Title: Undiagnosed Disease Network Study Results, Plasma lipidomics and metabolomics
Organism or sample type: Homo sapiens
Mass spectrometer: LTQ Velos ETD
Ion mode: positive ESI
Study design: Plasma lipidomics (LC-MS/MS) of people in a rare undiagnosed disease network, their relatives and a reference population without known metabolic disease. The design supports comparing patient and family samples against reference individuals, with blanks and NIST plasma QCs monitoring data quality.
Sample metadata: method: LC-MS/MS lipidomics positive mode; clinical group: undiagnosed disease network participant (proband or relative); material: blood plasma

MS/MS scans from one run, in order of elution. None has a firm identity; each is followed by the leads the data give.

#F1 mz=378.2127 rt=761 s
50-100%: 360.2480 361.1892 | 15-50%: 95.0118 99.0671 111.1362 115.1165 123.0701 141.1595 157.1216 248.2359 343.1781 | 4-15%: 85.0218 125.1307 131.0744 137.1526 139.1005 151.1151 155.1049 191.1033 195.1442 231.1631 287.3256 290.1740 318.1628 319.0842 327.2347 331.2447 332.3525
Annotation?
Ion formula probably C17H32NO8+. This scan alone may not settle the call.

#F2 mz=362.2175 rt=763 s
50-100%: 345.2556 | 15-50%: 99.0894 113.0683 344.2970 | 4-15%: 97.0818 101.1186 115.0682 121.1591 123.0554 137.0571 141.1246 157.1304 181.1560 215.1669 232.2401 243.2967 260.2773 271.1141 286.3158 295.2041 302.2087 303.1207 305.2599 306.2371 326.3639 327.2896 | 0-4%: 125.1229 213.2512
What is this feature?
The ion is C17H32NO7+. This scan alone may not settle the call.

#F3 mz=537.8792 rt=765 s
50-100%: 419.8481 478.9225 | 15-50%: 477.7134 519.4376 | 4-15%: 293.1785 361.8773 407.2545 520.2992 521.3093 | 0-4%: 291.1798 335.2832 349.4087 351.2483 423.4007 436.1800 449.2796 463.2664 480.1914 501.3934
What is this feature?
Reads as inorganic or metal-containing ion. This scan alone may not settle the call. Estimated probability 0.78.

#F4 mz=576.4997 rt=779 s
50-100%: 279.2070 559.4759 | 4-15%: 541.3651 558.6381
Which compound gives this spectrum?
Ion formula probably C36H66NO4+. This scan alone may not settle the call.

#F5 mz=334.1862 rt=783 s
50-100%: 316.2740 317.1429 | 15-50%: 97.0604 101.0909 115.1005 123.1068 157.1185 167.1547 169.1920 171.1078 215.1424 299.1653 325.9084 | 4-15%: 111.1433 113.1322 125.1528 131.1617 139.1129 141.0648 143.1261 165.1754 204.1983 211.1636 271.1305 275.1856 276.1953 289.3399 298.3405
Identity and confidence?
Low-mass fragments fit 167.1547 C10H19N2+, 113.1322 C8H17+.

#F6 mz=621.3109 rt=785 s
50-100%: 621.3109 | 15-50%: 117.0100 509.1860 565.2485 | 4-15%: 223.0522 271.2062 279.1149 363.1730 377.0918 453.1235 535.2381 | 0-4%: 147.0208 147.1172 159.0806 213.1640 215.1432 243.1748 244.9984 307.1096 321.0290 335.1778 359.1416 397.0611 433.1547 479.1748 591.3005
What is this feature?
[M+H]+ of C33H50O7P2; best candidate, uncertain: CC(C)(C)c1ccc(OP2OCC3(CO2)COP(=O)(Oc2ccc(C(C)(C)C)cc2C(C)(C)C)OC3)c(C(C)(C)C)c1. Estimated probability 0.55.
Structure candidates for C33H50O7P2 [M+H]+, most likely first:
- 0.55 CC(C)(C)c1ccc(OP2OCC3(CO2)COP(=O)(Oc2ccc(C(C)(C)C)cc2C(C)(C)C)OC3)c(C(C)(C)C)c1
- 0.45 none of these
Fragment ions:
- m/z 621.3109 C33H51O7P2+ precursor
- m/z 591.3005 C32H49O6P2+ (loss of CH2O)
- m/z 565.2485 C29H43O7P2+ (loss of C4H8)
- m/z 535.2381 C28H41O6P2+ (loss of C5H10O)
- m/z 509.1860 C25H35O7P2+ (loss of C8H16)
- m/z 479.1748 C24H33O6P2+ (loss of C9H18O)
- m/z 453.1235 C21H27O7P2+ (loss of C12H24)
- m/z 433.1547 C19H31O7P2+ (loss of C14H20)
- m/z 397.0611 C17H19O7P2+
- m/z 377.0918 C15H23O7P2+
- m/z 363.1730 C20H28O4P+
- m/z 359.1416 C20H24O4P+
- m/z 335.1778 C19H28O3P+
- m/z 321.0290 C11H15O7P2+
- m/z 307.1096 C16H20O4P+
- m/z 279.1149 C15H20O3P+
- m/z 271.2062 C19H27O+
- m/z 223.0522 C11H12O3P+
- m/z 215.1432 C15H19O+
- m/z 213.1640 C16H21+
- m/z 147.1172 C11H15+
- m/z 147.0208 C5H8O3P+

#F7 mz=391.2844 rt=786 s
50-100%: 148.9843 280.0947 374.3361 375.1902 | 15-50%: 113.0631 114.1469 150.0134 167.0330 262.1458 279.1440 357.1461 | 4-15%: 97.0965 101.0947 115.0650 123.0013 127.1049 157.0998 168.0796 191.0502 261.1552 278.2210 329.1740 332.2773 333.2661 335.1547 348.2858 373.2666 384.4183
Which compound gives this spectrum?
Ion formula probably C24H39O4+. Some main peaks are unassigned, so the spectrum may be mixed.

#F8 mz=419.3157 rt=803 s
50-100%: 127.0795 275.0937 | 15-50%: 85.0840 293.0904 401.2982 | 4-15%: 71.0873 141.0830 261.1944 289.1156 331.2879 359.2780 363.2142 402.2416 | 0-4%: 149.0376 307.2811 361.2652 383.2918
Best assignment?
The ion is C26H43O4+. This scan alone may not settle the call. Some main peaks are unassigned, so the spectrum may be mixed.

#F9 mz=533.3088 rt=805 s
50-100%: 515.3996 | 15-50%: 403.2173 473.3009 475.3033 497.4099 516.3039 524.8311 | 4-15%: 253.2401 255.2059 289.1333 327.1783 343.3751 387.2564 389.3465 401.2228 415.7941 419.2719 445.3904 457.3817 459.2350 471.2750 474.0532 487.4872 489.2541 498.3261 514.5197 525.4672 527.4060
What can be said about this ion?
Ion formula probably C28H46NaO8+.

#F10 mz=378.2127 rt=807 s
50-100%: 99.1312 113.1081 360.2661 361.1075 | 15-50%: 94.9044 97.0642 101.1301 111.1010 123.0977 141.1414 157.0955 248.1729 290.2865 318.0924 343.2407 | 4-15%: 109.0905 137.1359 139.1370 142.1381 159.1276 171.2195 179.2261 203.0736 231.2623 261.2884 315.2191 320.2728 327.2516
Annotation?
Ion formula probably C17H32NO8+. This scan alone may not settle the call.

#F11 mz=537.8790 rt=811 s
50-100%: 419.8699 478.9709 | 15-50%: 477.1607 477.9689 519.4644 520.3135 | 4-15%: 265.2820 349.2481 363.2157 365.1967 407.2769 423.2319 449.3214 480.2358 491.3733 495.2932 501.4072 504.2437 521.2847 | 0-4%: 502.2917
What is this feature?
Reads as inorganic or metal-containing ion. This scan alone may not settle the call. Estimated probability 0.78.

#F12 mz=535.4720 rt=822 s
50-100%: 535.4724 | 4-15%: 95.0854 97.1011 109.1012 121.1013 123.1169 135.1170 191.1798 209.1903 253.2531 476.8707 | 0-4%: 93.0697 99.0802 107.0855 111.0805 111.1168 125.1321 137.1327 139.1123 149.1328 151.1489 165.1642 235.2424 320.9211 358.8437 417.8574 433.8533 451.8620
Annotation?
Ion formula probably C34H63O4+.
Fragment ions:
- m/z 535.4724 C34H63O4+ precursor
- m/z 253.2531 C17H33O+
- m/z 235.2424 C17H31+
- m/z 209.1903 C14H25O+
- m/z 191.1798 C14H23+
- m/z 165.1642 C12H21+
- m/z 151.1489 C11H19+
- m/z 149.1328 C11H17+
- m/z 139.1123 C9H15O+
- m/z 137.1327 C10H17+
- m/z 135.1170 C10H15+
- m/z 125.1321 C9H17+
- m/z 123.1169 C9H15+
- m/z 121.1013 C9H13+
- m/z 111.1168 C8H15+
- m/z 111.0805 C7H11O+
- m/z 109.1012 C8H13+
- m/z 107.0855 C8H11+
- m/z 99.0802 C6H11O+
- m/z 97.1011 C7H13+
- m/z 95.0854 C7H11+
- m/z 93.0697 C7H9+

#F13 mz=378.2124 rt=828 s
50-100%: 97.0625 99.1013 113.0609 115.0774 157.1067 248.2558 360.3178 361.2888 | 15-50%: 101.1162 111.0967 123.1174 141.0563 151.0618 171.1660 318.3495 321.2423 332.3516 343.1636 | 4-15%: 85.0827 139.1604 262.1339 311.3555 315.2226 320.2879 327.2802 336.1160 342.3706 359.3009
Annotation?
Low-mass fragments fit 151.0618 C6H7N4O+, 123.1174 C9H15+.

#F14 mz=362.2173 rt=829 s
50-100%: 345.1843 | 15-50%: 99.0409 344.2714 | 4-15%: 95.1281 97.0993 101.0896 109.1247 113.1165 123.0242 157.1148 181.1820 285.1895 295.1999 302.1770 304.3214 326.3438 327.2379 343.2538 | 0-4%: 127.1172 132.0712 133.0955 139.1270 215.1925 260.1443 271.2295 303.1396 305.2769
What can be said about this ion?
The ion is C17H32NO7+. This scan alone may not settle the call.

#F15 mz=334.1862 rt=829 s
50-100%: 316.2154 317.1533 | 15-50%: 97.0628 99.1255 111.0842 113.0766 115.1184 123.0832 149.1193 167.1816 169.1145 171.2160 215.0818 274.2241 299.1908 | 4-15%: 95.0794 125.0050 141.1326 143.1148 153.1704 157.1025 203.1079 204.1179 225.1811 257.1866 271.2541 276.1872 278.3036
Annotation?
Ion formula probably C15H28NO7+. This scan alone may not settle the call.

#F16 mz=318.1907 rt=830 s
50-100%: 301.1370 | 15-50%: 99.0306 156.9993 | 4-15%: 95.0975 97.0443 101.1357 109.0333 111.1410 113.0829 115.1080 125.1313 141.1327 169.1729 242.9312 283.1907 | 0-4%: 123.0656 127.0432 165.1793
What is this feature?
The ion is C15H28NO6+. This scan alone may not settle the call.

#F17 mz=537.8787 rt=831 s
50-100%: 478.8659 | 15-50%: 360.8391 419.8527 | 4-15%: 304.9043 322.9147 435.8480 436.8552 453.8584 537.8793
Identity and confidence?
Reads as inorganic or metal-containing ion. Estimated probability 0.80.

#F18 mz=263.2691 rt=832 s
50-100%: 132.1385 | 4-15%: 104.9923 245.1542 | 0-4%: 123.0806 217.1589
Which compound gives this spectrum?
Ion formula probably C14H35N2O2+. Estimated probability 0.74.
Fragment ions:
- m/z 132.1385 C7H18NO+ (loss of C7H17NO)

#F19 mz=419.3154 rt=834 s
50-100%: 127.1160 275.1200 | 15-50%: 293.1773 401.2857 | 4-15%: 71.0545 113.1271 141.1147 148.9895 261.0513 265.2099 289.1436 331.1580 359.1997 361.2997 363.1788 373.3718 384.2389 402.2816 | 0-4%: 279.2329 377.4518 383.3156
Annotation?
The ion is C26H43O4+. This scan alone may not settle the call. Some main peaks are unassigned, so the spectrum may be mixed.
